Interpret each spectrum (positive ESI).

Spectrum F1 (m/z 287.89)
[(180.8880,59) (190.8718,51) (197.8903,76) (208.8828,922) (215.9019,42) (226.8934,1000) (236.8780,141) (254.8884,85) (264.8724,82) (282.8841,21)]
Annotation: Reads as inorganic or metal-containing ion. Estimated probability 0.80. Observed at 14.9 min.

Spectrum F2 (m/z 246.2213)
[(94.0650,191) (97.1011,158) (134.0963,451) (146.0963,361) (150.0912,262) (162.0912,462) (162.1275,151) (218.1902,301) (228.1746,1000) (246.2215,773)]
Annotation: Small ions: 162.1275 C11H16N+, 146.0963 C10H12N+, 134.0963 C9H12N+, 97.1011 C7H13+, 94.0650 C6H8N+. Observed at 10.7 min.

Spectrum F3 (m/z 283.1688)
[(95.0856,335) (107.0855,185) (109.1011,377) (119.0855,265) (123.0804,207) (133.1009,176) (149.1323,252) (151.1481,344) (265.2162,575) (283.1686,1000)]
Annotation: Small ions: 151.1481 C11H19+, 149.1323 C11H17+, 123.0804 C8H11O+, 119.0855 C9H11+, 109.1011 C8H13+, 107.0855 C8H11+, 95.0856 C7H11+. Observed at 9.7 min.

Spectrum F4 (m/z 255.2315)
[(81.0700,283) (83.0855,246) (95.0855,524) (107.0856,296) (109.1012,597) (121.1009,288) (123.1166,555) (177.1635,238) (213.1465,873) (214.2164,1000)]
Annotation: Small ions: 123.1166 C9H15+, 109.1012 C8H13+, 95.0855 C7H11+, 83.0855 C6H11+, 81.0700 C6H9+. Observed at 10.4 min.

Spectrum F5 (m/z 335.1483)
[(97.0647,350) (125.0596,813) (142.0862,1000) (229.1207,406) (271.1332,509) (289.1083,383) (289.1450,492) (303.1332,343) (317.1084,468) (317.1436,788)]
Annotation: Small ions: 142.0862 C7H12NO2+, 125.0596 C7H9O2+, 97.0647 C6H9O+. Observed at 4.1 min.

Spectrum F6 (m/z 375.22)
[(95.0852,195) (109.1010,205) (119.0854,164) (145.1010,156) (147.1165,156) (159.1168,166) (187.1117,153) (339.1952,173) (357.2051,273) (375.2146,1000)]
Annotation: Small ions: 159.1168 C12H15+, 147.1165 C11H15+, 119.0854 C9H11+, 109.1010 C8H13+, 95.0852 C7H11+. Observed at 9.2 min.

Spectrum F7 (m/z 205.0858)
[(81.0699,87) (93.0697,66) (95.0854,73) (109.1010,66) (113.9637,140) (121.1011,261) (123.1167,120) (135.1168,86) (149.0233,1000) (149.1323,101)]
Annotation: Small ions: 95.0854 C7H11+, 93.0697 C7H9+, 81.0699 C6H9+. Observed at 10.6 min.

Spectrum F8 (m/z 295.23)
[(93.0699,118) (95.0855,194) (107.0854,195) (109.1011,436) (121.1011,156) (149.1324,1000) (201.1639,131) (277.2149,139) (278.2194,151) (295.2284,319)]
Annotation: Small ions: 95.0855 C7H11+, 93.0699 C7H9+. Observed at 10.1 min.

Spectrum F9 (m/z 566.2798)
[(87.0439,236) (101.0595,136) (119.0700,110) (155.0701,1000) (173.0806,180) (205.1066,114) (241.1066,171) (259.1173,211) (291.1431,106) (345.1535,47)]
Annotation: Small ions: 173.0806 C8H13O4+, 155.0701 C8H11O3+, 119.0700 C5H11O3+, 101.0595 C5H9O2+, 87.0439 C4H7O2+. Observed at 9.3 min.

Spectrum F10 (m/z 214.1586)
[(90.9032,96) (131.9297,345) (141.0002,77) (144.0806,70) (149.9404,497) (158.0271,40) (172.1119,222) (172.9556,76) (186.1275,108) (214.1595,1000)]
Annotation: Reads as inorganic or metal-containing ion. Estimated probability 0.80. Observed at 10.7 min.

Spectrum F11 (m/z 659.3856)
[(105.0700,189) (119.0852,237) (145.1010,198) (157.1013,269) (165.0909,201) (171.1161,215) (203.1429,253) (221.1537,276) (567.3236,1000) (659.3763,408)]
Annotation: Small ions: 171.1161 C13H15+, 165.0909 C10H13O2+, 157.1013 C12H13+, 119.0852 C9H11+, 105.0700 C8H9+. Observed at 10.1 min.

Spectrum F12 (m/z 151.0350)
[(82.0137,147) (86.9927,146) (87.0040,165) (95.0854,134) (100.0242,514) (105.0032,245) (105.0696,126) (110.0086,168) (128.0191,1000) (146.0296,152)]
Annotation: Reads as magnesium adduct ion (MgC5H7N2O2+). Estimated probability 0.79. Observed at 13.7 min.

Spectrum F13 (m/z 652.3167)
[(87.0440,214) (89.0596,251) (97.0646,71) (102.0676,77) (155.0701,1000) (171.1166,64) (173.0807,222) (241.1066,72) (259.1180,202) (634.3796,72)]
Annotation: Small ions: 173.0807 C8H13O4+, 171.1166 C13H15+, 155.0701 C8H11O3+, 97.0646 C6H9O+, 89.0596 C4H9O2+, 87.0440 C4H7O2+. Possible markers: 89.0596 (polyethylene glycol unit). Observed at 9.7 min.

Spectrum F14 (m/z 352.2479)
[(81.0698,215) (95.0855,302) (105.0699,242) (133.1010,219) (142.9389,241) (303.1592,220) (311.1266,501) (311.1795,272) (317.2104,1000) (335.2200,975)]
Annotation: Small ions: 105.0699 C8H9+, 95.0855 C7H11+, 81.0698 C6H9+. Observed at 9.8 min.

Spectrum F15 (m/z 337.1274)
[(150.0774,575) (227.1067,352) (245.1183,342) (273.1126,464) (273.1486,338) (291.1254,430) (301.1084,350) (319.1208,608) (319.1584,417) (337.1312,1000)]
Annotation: Small ions: 150.0774 C6H8N5+. Observed at 4.2 min.

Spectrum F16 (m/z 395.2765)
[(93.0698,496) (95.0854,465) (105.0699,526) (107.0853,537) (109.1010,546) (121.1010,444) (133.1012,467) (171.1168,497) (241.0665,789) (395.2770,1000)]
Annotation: Small ions: 171.1168 C13H15+, 121.1010 C9H13+, 109.1010 C8H13+, 107.0853 C8H11+, 105.0699 C8H9+, 95.0854 C7H11+, 93.0698 C7H9+. Observed at 10.1 min.

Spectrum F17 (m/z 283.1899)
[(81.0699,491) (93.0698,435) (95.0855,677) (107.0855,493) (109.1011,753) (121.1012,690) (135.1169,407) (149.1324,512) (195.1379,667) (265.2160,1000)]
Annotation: Small ions: 149.1324 C11H17+, 135.1169 C10H15+, 121.1012 C9H13+, 109.1011 C8H13+, 107.0855 C8H11+, 95.0855 C7H11+, 93.0698 C7H9+, 81.0699 C6H9+. Observed at 10.1 min.

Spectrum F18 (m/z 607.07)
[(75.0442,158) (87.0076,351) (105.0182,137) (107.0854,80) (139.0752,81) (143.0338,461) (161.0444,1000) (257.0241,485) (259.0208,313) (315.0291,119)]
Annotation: Small ions: 161.0444 C6H9O5+, 143.0338 C6H7O4+, 107.0854 C8H11+, 105.0182 C3H5O4+, 87.0076 C3H3O3+, 75.0442 C3H7O2+. Observed at 8.4 min.

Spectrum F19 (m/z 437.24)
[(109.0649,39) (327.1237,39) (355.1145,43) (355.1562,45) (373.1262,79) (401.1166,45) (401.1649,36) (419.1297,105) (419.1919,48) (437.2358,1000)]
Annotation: Small ions: 109.0649 C7H9O+. Observed at 3.8 min.

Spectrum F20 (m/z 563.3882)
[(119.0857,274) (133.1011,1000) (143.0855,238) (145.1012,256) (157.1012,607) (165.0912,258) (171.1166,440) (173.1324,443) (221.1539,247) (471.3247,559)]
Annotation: Small ions: 173.1324 C13H17+, 171.1166 C13H15+, 165.0912 C10H13O2+, 157.1012 C12H13+, 143.0855 C11H11+, 119.0857 C9H11+. Observed at 10.8 min.

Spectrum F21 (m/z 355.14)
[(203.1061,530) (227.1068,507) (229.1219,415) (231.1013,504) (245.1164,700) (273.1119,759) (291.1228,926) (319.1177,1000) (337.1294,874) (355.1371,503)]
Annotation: Unassigned. Observed at 4.1 min.

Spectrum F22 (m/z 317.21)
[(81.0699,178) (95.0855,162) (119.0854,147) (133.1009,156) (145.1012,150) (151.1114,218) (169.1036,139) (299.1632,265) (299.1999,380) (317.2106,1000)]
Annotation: Small ions: 151.1114 C10H15O+, 119.0854 C9H11+, 95.0855 C7H11+, 81.0699 C6H9+. Observed at 9.8 min.

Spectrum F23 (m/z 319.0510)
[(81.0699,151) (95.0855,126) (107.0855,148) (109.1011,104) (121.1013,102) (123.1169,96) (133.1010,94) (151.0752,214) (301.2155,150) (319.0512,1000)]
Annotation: Small ions: 109.1011 C8H13+, 107.0855 C8H11+, 95.0855 C7H11+, 81.0699 C6H9+. Observed at 10.3 min.

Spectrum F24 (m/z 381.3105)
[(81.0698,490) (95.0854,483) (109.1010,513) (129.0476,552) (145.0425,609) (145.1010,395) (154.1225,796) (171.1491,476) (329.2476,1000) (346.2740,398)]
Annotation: Small ions: 171.1491 C9H19N2O+, 154.1225 C9H16NO+, 109.1010 C8H13+, 95.0854 C7H11+, 81.0698 C6H9+. Observed at 9.3 min.

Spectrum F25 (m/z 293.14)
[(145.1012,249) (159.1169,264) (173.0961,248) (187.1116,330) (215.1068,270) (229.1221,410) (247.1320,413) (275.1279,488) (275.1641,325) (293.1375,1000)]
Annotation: Small ions: 159.1169 C12H15+. Observed at 6.0 min.

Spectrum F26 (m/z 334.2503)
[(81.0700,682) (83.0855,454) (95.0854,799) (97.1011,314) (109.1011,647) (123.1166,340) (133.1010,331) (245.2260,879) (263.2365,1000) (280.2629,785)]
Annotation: Small ions: 123.1166 C9H15+, 109.1011 C8H13+, 97.1011 C7H13+, 95.0854 C7H11+, 83.0855 C6H11+, 81.0700 C6H9+. Observed at 10.4 min.

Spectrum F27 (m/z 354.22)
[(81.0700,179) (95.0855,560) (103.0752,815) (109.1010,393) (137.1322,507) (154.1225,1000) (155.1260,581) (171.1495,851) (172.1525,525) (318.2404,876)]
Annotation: Small ions: 171.1495 C9H19N2O+, 154.1225 C9H16NO+, 137.1322 C10H17+, 109.1010 C8H13+, 103.0752 C5H11O2+, 95.0855 C7H11+, 81.0700 C6H9+. Observed at 10.5 min.

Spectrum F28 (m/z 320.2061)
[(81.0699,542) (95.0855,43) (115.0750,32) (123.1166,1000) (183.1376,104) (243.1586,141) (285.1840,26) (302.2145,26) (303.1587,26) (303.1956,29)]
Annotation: Small ions: 123.1166 C9H15+, 81.0699 C6H9+. Observed at 9.4 min.

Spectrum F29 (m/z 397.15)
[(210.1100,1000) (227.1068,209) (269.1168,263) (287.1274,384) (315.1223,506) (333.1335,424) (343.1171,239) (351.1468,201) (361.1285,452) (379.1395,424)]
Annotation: Unassigned. Observed at 4.0 min.

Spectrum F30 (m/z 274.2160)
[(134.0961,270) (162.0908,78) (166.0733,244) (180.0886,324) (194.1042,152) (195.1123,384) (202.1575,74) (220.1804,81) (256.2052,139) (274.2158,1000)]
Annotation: Small ions: 162.0908 C10H12NO+, 134.0961 C9H12N+. Observed at 10.9 min.

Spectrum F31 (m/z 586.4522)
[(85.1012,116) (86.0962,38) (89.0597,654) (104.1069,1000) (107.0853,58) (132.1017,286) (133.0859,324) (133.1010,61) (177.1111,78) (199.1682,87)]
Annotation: Small ions: 132.1017 C6H14NO2+, 107.0853 C8H11+, 104.1069 C5H14NO+, 89.0597 C4H9O2+, 85.1012 C6H13+. Possible markers: 104.1069 (choline), 89.0597 (polyethylene glycol unit). Observed at 10.6 min.

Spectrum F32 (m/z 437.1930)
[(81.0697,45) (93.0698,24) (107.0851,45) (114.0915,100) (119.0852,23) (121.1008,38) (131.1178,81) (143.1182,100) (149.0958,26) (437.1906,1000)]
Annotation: Small ions: 149.0958 C10H13O+, 143.1182 C7H15N2O+, 131.1178 C6H15N2O+, 121.1008 C9H13+, 119.0852 C9H11+, 114.0915 C6H12NO+, 107.0851 C8H11+, 93.0698 C7H9+, 81.0697 C6H9+. Observed at 9.7 min.

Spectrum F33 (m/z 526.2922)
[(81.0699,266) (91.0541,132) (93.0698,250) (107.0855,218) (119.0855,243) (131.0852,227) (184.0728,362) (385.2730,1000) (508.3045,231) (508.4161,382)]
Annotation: Small ions: 131.0852 C10H11+, 119.0855 C9H11+, 107.0855 C8H11+, 93.0698 C7H9+, 91.0541 C7H7+, 81.0699 C6H9+. Observed at 9.9 min.

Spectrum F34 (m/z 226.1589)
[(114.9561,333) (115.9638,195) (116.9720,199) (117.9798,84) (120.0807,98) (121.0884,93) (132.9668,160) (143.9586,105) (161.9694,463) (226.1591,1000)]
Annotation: Reads as inorganic or metal-containing ion. Estimated probability 0.80. Observed at 10.8 min.

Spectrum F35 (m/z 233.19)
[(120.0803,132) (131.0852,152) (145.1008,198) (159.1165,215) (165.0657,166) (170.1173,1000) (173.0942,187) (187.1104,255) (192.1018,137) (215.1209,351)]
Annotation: Small ions: 159.1165 C12H15+, 131.0852 C10H11+. Observed at 4.0 min.
